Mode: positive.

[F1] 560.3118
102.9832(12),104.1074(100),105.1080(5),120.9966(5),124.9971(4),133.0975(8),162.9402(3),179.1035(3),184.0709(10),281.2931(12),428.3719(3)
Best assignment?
Probably LPC 18:1, C26H52NO7P, as [M+K]+. Estimated probability 0.89. Eluted at 37.4 min.
Peak formulas, by exact mass: 102.9832 C4H2KN+• | 104.1074 C5H14NO+

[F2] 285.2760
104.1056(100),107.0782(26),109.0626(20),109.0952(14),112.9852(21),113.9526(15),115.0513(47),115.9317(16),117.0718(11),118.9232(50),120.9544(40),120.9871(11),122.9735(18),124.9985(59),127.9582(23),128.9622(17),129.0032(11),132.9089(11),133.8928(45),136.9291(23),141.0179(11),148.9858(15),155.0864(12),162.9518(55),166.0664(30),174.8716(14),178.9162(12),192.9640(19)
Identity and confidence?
Formula: undetermined. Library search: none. Eluted at 37.4 min.

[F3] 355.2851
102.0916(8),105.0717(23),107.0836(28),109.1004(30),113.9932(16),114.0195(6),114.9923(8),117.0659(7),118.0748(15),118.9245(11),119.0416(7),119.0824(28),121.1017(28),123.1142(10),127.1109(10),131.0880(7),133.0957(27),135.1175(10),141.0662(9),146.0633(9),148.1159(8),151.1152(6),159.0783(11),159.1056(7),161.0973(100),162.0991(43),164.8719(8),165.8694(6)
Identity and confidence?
Tentative composition C21H39O4+. Some main peaks are unassigned, so the spectrum may be mixed. Eluted at 37.0 min.

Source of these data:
Listed for the study as a whole: rat, mouse
Acquired on: 6530 QTOF/MS
Preparation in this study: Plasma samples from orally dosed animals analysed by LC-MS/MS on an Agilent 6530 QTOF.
This injection: time: 4 h; material: plasma
Dataset: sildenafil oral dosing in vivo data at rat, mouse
